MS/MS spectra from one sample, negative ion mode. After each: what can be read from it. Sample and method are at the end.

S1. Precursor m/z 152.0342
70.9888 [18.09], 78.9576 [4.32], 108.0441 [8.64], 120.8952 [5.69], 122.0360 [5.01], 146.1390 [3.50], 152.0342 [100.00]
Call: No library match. No formula scored well. Neutral losses: CO2 to 108.0441. tR 28.8 min. CE 21.5.

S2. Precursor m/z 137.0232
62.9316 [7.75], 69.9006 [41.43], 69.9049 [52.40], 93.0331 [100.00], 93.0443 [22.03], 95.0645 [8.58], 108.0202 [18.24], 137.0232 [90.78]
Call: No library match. No formula scored well. Neutral losses: CO2 to 93.0331. tR 28.8 min. CE 21.5.

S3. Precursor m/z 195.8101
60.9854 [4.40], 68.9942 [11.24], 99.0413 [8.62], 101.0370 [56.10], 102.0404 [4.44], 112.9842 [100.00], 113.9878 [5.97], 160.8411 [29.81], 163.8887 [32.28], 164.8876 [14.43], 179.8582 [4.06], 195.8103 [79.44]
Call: Reads as inorganic or metal-containing ion. Confidence 0.80. tR 28.9 min. CE 21.5.

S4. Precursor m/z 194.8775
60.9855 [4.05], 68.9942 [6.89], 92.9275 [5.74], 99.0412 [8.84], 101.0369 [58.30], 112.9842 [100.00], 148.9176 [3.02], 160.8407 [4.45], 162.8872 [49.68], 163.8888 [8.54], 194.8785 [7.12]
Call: Reads as inorganic or metal-containing ion. Confidence 0.80. The spectrum may be mixed. tR 28.9 min. CE 21.5.

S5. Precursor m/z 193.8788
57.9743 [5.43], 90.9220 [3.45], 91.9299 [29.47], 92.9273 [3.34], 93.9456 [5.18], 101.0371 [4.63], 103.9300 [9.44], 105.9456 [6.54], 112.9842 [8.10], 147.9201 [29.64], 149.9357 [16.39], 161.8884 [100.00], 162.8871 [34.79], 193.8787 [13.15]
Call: Reads as inorganic or metal-containing ion. Confidence 0.80. The spectrum may be mixed. tR 28.9 min. CE 21.5.

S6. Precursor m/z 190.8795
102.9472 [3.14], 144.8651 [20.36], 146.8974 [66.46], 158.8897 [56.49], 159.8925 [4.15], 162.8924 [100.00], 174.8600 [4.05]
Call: Reads as inorganic or metal-containing ion. Confidence 0.80. The spectrum may be mixed. tR 28.9 min. CE 21.5.

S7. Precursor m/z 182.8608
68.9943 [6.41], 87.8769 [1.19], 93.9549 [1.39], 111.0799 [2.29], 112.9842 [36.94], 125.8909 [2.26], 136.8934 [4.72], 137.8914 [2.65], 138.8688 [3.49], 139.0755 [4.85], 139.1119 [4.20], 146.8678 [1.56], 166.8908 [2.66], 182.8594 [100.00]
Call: Reads as inorganic or metal-containing ion. Confidence 0.80. The spectrum may be mixed. tR 29.0 min. CE 21.5.

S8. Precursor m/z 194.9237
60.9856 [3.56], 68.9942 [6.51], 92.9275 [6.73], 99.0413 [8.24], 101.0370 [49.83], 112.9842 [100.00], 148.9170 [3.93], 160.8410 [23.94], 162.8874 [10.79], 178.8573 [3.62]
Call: Reads as inorganic or metal-containing ion. Confidence 0.80. The spectrum may be mixed. tR 29.3 min. CE 21.5.

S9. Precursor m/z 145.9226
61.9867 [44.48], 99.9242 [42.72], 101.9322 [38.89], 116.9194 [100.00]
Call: Reads as inorganic or metal-containing ion. Confidence 0.80. The spectrum may be mixed. tR 29.3 min. CE 21.5.

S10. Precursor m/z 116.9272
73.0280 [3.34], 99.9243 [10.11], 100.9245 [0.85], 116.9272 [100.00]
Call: Reads as inorganic or metal-containing ion. A better scan would help confirm this. Confidence 0.78. tR 29.3 min. CE 21.5.

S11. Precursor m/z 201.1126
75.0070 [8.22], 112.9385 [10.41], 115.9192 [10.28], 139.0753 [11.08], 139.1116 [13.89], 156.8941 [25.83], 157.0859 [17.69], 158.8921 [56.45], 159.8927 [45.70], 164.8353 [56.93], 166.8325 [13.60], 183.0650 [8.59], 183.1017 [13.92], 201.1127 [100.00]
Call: Best ion formula, uncertain: C10H17O4-. The spectrum may be mixed. tR 29.7 min. CE 21.5.

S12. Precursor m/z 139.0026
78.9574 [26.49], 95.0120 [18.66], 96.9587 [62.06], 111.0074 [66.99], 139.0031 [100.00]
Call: Likely formula C6H4O4 ([M-H]-, ion C6H3O4-). tR 29.8 min. CE 21.5.

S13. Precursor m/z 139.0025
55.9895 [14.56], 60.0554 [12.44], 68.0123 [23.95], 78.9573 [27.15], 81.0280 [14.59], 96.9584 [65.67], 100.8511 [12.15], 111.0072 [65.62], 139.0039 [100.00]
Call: Best ion formula, uncertain: C6H3O4-. The spectrum may be mixed. tR 30.3 min. CE 21.5.

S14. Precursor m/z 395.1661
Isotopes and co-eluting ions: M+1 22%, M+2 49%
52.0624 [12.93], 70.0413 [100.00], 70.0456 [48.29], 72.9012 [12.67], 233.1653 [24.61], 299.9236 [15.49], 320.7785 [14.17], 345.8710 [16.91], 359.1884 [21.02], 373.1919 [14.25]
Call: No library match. No formula scored well. Neutral losses: HCl to 359.1884. tR 30.4 min. CE 21.5.

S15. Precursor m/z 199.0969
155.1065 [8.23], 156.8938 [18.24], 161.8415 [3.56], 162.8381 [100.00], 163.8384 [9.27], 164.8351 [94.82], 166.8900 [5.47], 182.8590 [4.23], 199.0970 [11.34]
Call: Best ion formula, uncertain: C10H15O4-. Some main peaks are unassigned, so the spectrum may be mixed. The spectrum may be mixed. tR 30.5 min. CE 21.5.

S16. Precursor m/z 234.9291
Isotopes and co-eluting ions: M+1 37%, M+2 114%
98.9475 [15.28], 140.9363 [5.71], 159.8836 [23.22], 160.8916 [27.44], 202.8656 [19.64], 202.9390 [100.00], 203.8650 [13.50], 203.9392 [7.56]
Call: Reads as inorganic or metal-containing ion. Confidence 0.80. tR 30.6 min. CE 21.5.

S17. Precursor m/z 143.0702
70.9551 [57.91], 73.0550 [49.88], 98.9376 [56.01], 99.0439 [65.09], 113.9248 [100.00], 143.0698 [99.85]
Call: Reads as inorganic or metal-containing ion. A better scan would help confirm this. Confidence 0.78. The spectrum may be mixed. tR 30.7 min. CE 21.5.

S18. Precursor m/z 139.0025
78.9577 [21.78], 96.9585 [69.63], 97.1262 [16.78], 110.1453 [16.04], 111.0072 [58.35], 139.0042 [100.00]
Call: Best ion formula, uncertain: C6H3O4-. The spectrum may be mixed. tR 30.8 min. CE 21.5.

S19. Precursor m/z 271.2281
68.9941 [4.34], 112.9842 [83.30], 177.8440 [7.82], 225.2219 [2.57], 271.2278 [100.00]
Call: Best ion formula, uncertain: C16H31O3-. A better scan would help confirm this. The spectrum may be mixed. tR 30.8 min. CE 21.5.

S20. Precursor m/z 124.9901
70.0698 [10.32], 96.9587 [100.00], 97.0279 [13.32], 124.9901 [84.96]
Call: Reads as inorganic or metal-containing ion. A better scan would help confirm this. Confidence 0.78. tR 30.8 min. CE 21.5.

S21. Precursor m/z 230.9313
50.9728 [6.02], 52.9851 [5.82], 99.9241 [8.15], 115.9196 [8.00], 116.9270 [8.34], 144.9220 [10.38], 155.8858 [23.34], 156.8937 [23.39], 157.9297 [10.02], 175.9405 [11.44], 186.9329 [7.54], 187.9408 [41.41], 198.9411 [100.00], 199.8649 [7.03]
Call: Reads as inorganic or metal-containing ion. Confidence 0.80. tR 30.9 min. CE 21.5.

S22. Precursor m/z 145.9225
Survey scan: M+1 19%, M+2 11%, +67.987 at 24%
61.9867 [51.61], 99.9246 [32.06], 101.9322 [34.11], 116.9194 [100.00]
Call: Reads as inorganic or metal-containing ion. Confidence 0.80. tR 31.2 min. CE 21.5.

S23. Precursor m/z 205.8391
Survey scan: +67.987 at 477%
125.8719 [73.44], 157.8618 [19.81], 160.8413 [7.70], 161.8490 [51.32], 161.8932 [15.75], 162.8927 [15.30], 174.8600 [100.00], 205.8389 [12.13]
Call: Reads as inorganic or metal-containing ion. Confidence 0.80. tR 31.2 min. CE 21.5.

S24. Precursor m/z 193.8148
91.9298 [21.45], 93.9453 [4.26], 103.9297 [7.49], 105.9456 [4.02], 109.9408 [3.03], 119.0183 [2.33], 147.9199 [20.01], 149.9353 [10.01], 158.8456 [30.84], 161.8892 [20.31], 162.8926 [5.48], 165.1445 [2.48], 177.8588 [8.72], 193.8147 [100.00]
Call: Reads as inorganic or metal-containing ion. Confidence 0.80. The spectrum may be mixed. tR 31.5 min. CE 21.5.

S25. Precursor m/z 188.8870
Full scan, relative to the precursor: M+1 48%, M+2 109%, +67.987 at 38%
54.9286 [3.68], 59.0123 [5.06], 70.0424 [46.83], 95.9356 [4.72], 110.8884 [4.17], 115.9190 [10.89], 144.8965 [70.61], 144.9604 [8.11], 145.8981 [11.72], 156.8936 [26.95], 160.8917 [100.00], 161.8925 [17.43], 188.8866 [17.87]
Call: Reads as inorganic or metal-containing ion. Confidence 0.80. tR 31.5 min. CE 21.5.

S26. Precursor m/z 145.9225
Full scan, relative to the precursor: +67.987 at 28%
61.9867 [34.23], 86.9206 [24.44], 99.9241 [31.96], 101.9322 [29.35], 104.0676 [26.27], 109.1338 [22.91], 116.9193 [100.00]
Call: Reads as inorganic or metal-containing ion. Confidence 0.80. tR 31.6 min. CE 21.5.

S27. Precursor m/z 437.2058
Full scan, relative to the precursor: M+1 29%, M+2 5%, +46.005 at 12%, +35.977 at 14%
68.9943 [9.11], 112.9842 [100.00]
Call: Best ion formula, uncertain: C23H30N2NaO5-. This ion alone may not settle the call. tR 31.7 min. CE 21.5.

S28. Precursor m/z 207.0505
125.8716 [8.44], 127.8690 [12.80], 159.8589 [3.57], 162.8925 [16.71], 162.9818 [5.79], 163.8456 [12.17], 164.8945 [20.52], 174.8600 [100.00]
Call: Reads as inorganic or metal-containing ion. Confidence 0.80. The spectrum may be mixed. tR 32.0 min. CE 21.5.

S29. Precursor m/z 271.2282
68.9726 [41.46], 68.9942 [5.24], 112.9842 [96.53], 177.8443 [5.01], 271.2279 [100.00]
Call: Best ion formula, uncertain: C16H31O3-. Some main peaks are unassigned, so the spectrum may be mixed. The spectrum may be mixed. tR 32.1 min. CE 21.5.

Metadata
Species: Solanum lycopersicum
Mass spectrometer: Thermo Q Exactive Plus Orbitrap
This injection: treatment: control (no waterlogging); extract: isopropanol/chloroform/methanol lipid extraction; strain: Moneymaker; method: C30 reversed phase, negative mode; material: roots; chromatography: Reversed phase; Thermo Accucore C30 (150 x 2.1mm,2.6um)
Title: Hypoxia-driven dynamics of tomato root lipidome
